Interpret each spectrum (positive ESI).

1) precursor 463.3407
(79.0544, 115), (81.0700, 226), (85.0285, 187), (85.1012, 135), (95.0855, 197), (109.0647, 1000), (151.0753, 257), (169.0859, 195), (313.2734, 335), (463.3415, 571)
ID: Best ion formula, uncertain: C28H47O5+. This ion alone may not settle the call. (p = 0.82). Observed at 8.2 min.
Fragment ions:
  79.0544 C6H7+
  81.0700 C6H9+
  85.0285 C4H5O2+
  85.1012 C6H13+
  95.0855 C7H11+
  109.0647 C7H9O+
  151.0753 C9H11O2+
  169.0859 C9H13O3+
  313.2734 C19H37O3+
  463.3415 precursor

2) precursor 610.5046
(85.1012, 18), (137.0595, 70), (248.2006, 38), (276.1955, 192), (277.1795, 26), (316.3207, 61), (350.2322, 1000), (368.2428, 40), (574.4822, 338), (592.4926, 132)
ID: Likely formula C36H67NO6 ([M+H]+, ion C36H68NO6+). Much of the strong signal is not assigned to this ion. Observed at 8.7 min.

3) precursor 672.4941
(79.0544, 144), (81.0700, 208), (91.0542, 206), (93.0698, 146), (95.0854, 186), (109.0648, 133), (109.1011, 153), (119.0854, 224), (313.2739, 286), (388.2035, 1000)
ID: By mass alone: 119.0854 C9H11+, 109.1011 C8H13+, 95.0854 C7H11+, 93.0698 C7H9+, 91.0542 C7H7+, 81.0700 C6H9+, 79.0544 C6H7+. Possible markers: 91.0542 (benzyl or tropylium). No formula scored well. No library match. Observed at 8.8 min.

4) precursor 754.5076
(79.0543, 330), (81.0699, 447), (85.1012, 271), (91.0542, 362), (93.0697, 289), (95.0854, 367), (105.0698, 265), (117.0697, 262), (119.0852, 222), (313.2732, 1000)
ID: By mass alone: 119.0852 C9H11+, 117.0697 C9H9+, 105.0698 C8H9+, 95.0854 C7H11+, 93.0697 C7H9+, 91.0542 C7H7+, 85.1012 C6H13+, 81.0699 C6H9+, 79.0543 C6H7+. Possible markers: 91.0542 (benzyl or tropylium). Ranked ion formulas (unconfirmed): C41H72NO11+ (100% of fragment height). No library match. Observed at 8.9 min.

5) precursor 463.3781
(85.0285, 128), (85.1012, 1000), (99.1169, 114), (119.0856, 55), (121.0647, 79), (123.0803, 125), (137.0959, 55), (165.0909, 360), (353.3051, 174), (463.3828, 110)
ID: Best ion formula, uncertain: C29H51O4+. (p = 0.63). Observed at 9.1 min.
Fragment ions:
  85.0285 C4H5O2+
  85.1012 C6H13+
  99.1169 C7H15+
  119.0856 C9H11+
  121.0647 C8H9O+
  123.0803 C8H11O+
  137.0959 C9H13O+
  165.0909 C10H13O2+
  353.3051 C22H41O3+
  463.3828 precursor

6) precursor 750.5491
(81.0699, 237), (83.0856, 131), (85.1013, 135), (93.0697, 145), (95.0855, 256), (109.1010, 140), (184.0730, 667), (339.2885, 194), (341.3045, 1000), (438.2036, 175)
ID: By mass alone: 109.1010 C8H13+, 95.0855 C7H11+, 93.0697 C7H9+, 85.1013 C6H13+, 83.0856 C6H11+, 81.0699 C6H9+. No formula scored well. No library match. Observed at 9.2 min.

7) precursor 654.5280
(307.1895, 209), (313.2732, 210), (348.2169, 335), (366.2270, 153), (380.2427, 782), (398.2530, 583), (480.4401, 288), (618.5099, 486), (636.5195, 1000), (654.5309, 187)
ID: Best ion formula, uncertain: C38H72NO7+. (p = 0.59). Observed at 9.2 min.
Fragment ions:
  307.1895 C18H27O4+
  313.2732 C19H37O3+
  348.2169 C20H30NO4+
  398.2530 C21H36NO6+
  480.4401 C30H58NO3+
  618.5099 C38H68NO5+
  636.5195 C38H70NO6+
  654.5309 precursor

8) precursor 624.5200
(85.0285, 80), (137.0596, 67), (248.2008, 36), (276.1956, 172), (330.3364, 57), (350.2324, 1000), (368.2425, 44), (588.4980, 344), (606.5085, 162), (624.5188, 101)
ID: Best ion formula, uncertain: C37H70NO6+. Much of the strong signal is not assigned to this ion. Observed at 9.2 min.

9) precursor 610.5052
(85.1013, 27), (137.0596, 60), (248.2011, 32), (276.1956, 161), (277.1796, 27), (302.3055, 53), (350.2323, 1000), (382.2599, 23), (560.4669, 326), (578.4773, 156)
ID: Best ion formula, uncertain: C36H68NO6+. A better scan would help confirm this. Much of the strong signal is not assigned to this ion. Observed at 9.2 min.

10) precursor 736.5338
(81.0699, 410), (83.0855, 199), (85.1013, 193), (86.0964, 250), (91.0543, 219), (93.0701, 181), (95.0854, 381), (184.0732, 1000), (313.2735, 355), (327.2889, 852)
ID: By mass alone: 95.0854 C7H11+, 93.0701 C7H9+, 91.0543 C7H7+, 86.0964 C5H12N+, 85.1013 C6H13+, 83.0855 C6H11+, 81.0699 C6H9+. Possible markers: 91.0543 (benzyl or tropylium). No formula scored well. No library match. Observed at 9.3 min.

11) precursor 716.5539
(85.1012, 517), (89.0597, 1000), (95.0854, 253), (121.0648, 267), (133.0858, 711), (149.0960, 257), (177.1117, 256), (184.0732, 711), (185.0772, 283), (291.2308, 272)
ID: By mass alone: 95.0854 C7H11+, 89.0597 C4H9O2+, 85.1012 C6H13+. Possible markers: 89.0597 (polyethylene glycol unit). No formula scored well. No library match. Observed at 9.3 min.

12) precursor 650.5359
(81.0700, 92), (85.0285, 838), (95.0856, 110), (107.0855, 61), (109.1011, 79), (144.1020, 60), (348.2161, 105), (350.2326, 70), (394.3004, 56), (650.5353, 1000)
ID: Ranked ion formulas (unconfirmed): C39H72NO6+ (92% of fragment height). Under C39H72NO6+: fragment formulas: 350.2326 C20H32NO4+, 348.2161 C20H30NO4+, 109.1011 C8H13+, 107.0855 C8H11+, 95.0856 C7H11+, 85.0285 C4H5O2+, 81.0700 C6H9+. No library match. Observed at 9.4 min.

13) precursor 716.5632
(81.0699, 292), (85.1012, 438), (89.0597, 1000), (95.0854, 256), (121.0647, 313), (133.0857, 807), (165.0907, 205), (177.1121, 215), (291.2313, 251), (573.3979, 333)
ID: Likely formula C40H74O9 ([M+NH4]+, ion C40H78NO9+). (p = 0.89). Observed at 9.5 min.
Chance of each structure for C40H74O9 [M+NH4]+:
  CCCCCCCCCCCCCCCCCCc1ccc(OCCOCCOCCOCCOCCOCCOCCOCCO)cc1 0.24
  CCCCCCCCCOCCOCCOCCOCCOCCOCCOCCOCCOc1ccc(CCCCCCCCC)cc1 (in silico) 0.05
  other 0.71
Fragment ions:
  81.0699 C6H9+
  85.1012 C6H13+
  95.0854 C7H11+
  121.0647 C8H9O+
  165.0907 C10H13O2+
  291.2313 C19H31O2+
  573.3979 C31H57O9+

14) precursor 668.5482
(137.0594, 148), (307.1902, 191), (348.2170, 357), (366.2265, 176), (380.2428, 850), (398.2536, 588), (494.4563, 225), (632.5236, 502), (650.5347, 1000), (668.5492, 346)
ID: Precursor loses H2O to 650.5347. Ranked ion formulas (unconfirmed): C39H74NO7+ (90% of fragment height). The first would be C39H73NO7 as [M+H]+. Under C39H74NO7+: fragments: 650.5347 C39H72NO6+, 632.5236 C39H70NO5+, 494.4563 C31H60NO3+, 398.2536 C21H36NO6+, 366.2265 C20H32NO5+, 348.2170 C20H30NO4+, 307.1902 C18H27O4+, 137.0594 C8H9O2+. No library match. Observed at 9.6 min.

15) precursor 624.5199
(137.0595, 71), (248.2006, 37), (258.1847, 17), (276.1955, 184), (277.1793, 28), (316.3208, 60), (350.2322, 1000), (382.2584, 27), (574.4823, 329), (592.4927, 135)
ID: Best ion formula, uncertain: C37H70NO6+. Much of the strong signal is not assigned to this ion. Observed at 9.7 min.

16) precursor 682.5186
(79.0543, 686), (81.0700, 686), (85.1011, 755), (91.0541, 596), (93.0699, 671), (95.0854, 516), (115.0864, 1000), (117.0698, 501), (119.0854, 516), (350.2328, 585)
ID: By mass alone: 119.0854 C9H11+, 117.0698 C9H9+, 115.0864 C5H11N2O+, 95.0854 C7H11+, 93.0699 C7H9+, 91.0541 C7H7+, 85.1011 C6H13+, 81.0700 C6H9+, 79.0543 C6H7+. Possible markers: 91.0541 (benzyl or tropylium). No formula scored well. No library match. Observed at 9.7 min.

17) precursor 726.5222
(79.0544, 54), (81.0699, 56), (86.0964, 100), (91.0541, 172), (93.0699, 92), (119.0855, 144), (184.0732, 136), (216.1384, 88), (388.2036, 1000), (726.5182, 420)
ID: By mass alone: 119.0855 C9H11+, 93.0699 C7H9+, 91.0541 C7H7+, 86.0964 C5H12N+, 81.0699 C6H9+, 79.0544 C6H7+. Possible markers: 91.0541 (benzyl or tropylium). No formula scored well. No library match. Observed at 9.8 min.

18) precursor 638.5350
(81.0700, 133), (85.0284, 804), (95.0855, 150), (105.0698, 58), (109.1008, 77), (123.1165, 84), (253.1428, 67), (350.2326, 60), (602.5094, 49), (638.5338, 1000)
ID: Best ion formula, uncertain: C38H72NO6+. (p = 0.85). Observed at 9.8 min.
Fragment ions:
  81.0700 C6H9+
  85.0284 C4H5O2+
  95.0855 C7H11+
  105.0698 C8H9+
  109.1008 C8H13+
  123.1165 C9H15+
  253.1428 C14H21O4+
  350.2326 C20H32NO4+
  638.5338 precursor

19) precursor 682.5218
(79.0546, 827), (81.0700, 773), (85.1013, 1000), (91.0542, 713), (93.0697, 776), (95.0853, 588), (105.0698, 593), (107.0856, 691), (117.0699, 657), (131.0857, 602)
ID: By mass alone: 131.0857 C10H11+, 117.0699 C9H9+, 107.0856 C8H11+, 105.0698 C8H9+, 95.0853 C7H11+, 93.0697 C7H9+, 91.0542 C7H7+, 85.1013 C6H13+, 81.0700 C6H9+, 79.0546 C6H7+. Possible markers: 91.0542 (benzyl or tropylium). Ranked ion formulas (unconfirmed): C39H72NO8+ (100% of fragment height). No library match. Observed at 10.2 min.

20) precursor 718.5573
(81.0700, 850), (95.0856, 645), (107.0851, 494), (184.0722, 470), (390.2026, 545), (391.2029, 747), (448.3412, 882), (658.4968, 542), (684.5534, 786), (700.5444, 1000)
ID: Precursor loses H2O to 700.5444. By mass alone: 107.0851 C8H11+, 95.0856 C7H11+, 81.0700 C6H9+. Ranked ion formulas (unconfirmed): C38H76N3O9+ (96% of fragment height). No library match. Observed at 10.2 min.

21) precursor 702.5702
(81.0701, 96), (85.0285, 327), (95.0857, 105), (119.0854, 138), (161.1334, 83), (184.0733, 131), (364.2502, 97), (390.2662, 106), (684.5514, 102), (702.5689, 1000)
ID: By mass alone: 161.1334 C12H17+, 119.0854 C9H11+, 95.0857 C7H11+, 85.0285 C4H5O2+, 81.0701 C6H9+. No formula scored well. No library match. Observed at 10.3 min.

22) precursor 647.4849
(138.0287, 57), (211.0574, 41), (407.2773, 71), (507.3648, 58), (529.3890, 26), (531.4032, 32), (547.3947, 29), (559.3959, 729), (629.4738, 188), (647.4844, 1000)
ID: Best ion formula, uncertain: C37H68NaO7+. This ion alone may not settle the call. (p = 0.60). Observed at 10.4 min.
Fragment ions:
  211.0574 C8H12NaO5+
  531.4032 C31H56NaO5+
  559.3959 C32H56NaO6+
  629.4738 C37H66NaO6+
  647.4844 precursor

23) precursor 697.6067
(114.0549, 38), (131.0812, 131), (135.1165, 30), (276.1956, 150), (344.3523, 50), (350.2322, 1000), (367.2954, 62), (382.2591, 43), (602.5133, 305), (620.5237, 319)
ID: By mass alone: 131.0812 C5H11N2O2+. Ranked ion formulas (unconfirmed): C41H81N2O6+ (92% of fragment height). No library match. Observed at 10.5 min.

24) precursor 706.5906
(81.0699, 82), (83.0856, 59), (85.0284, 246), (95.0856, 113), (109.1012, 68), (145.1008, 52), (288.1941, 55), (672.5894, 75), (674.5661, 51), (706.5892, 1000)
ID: Precursor loses CH4O to 674.5661. By mass alone: 145.1008 C11H13+, 109.1012 C8H13+, 95.0856 C7H11+, 85.0284 C4H5O2+, 83.0856 C6H11+, 81.0699 C6H9+. No formula scored well. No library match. Observed at 10.6 min.

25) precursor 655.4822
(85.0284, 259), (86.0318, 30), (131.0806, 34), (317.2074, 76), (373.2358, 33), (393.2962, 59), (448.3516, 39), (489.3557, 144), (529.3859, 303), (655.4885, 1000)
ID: By mass alone: 131.0806 C5H11N2O2+, 85.0284 C4H5O2+. No formula scored well. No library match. Observed at 10.7 min.

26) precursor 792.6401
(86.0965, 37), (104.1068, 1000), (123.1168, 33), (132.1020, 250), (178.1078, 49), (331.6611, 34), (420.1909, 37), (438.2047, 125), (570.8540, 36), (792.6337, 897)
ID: Best ion formula, uncertain: C47H86NO8+. Observed at 10.8 min.
Fragment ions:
  104.1068 C5H14NO+
  132.1020 C6H14NO2+
  178.1078 C7H16NO4+
  792.6337 precursor

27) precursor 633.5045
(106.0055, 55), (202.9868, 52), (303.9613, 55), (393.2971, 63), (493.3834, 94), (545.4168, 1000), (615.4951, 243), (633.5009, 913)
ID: Best ion formula, uncertain: C34H69N2O8+. (p = 0.63). Observed at 11.0 min.
Chance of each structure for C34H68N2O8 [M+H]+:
  rhizochalin, CC(N)C(O)CCCCCCCC(=O)CCCCCCCCCCCCCCC(OC1OC(CO)C(O)C(O)C1O)C(C)N 0.46
  other 0.54
Fragment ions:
  393.2971 C19H41N2O6+
  493.3834 C25H53N2O7+
  545.4168 C29H57N2O7+
  615.4951 C34H67N2O7+
  633.5009 precursor

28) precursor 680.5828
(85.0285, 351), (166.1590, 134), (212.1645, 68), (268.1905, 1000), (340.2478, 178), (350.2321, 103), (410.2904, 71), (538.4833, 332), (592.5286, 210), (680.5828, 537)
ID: Best ion formula, uncertain: C41H78NO6+. (p = 0.59). Observed at 11.1 min.
Fragment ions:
  85.0285 C4H5O2+
  166.1590 C11H20N+
  212.1645 C12H22NO2+
  268.1905 C15H26NO3+
  340.2478 C19H34NO4+
  350.2321 C20H32NO4+
  410.2904 C23H40NO5+
  538.4833 C33H64NO4+
  592.5286 C37H70NO4+
  680.5828 precursor

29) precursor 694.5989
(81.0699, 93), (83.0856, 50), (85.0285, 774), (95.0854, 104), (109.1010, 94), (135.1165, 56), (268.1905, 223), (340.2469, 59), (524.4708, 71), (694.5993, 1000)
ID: Likely formula C42H80NO6 ([M]+, ion C42H80NO6+). (p = 0.74). Observed at 11.2 min.
Fragment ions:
  81.0699 C6H9+
  83.0856 C6H11+
  85.0285 C4H5O2+
  95.0854 C7H11+
  109.1010 C8H13+
  135.1165 C10H15+
  268.1905 C15H26NO3+
  340.2469 C19H34NO4+
  694.5993 precursor

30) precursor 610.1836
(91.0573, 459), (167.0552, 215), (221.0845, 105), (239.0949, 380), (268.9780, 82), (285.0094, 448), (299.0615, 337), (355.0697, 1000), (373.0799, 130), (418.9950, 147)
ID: Likely siloxane background ion. (p = 0.95). Observed at 11.5 min.

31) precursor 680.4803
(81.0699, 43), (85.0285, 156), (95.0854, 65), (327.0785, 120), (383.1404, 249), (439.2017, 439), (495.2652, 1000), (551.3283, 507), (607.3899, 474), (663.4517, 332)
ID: [M+NH4]+ of C42H63O4P, probably Tris(2,4-di-tert-butylphenyl)phosphate, CC(C)(C)c1ccc(OP(=O)(Oc2ccc(C(C)(C)C)cc2C(C)(C)C)Oc2ccc(C(C)(C)C)cc2C(C)(C)C)c(C(C)(C)C)c1. Likely class: Organic phosphoric acids and derivatives. (p = 0.83). Observed at 11.8 min.
Chance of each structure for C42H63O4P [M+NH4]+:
  Tris(2,4-di-tert-butylphenyl)phosphate, CC(C)(C)c1ccc(OP(=O)(Oc2ccc(C(C)(C)C)cc2C(C)(C)C)Oc2ccc(C(C)(C)C)cc2C(C)(C)C)c(C(C)(C)C)c1 0.83
  other 0.17
Fragment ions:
  81.0699 C6H9+
  95.0854 C7H11+
  383.1404 C22H24O4P+
  439.2017 C26H32O4P+
  495.2652 C30H40O4P+
  551.3283 C34H48O4P+
  607.3899 C38H56O4P+
  663.4517 C42H64O4P+

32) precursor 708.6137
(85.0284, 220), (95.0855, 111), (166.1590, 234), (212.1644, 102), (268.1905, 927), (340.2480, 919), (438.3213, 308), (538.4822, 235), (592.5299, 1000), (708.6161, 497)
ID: Ranked ion formulas (unconfirmed): C43H82NO6+ (96% of fragment height). Under C43H82NO6+: fragments: 592.5299 C37H70NO4+, 538.4822 C33H64NO4+, 438.3213 C25H44NO5+, 340.2480 C19H34NO4+, 268.1905 C15H26NO3+, 212.1644 C12H22NO2+, 166.1590 C11H20N+, 95.0855 C7H11+, 85.0284 C4H5O2+. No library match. Observed at 11.8 min.

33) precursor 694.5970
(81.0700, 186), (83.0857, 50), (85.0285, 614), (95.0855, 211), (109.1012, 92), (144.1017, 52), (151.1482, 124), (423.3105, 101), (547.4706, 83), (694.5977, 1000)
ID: Likely formula C42H80NO6 ([M]+, ion C42H80NO6+). (p = 0.77). Observed at 11.9 min.
Fragment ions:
  81.0700 C6H9+
  83.0857 C6H11+
  85.0285 C4H5O2+
  95.0855 C7H11+
  109.1012 C8H13+
  144.1017 C7H14NO2+
  151.1482 C11H19+
  423.3105 C25H43O5+
  547.4706 C35H63O4+
  694.5977 precursor

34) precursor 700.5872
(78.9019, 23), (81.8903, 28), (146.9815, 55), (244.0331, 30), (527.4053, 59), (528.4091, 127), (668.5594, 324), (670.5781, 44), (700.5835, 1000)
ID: Precursor loses CH2O to 670.5781, CH4O to 668.5594. No formula scored well. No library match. Observed at 12.8 min.

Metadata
Sample origin: Tunicata
MS platform: 6545 Q-TOF LC/MS
Preparation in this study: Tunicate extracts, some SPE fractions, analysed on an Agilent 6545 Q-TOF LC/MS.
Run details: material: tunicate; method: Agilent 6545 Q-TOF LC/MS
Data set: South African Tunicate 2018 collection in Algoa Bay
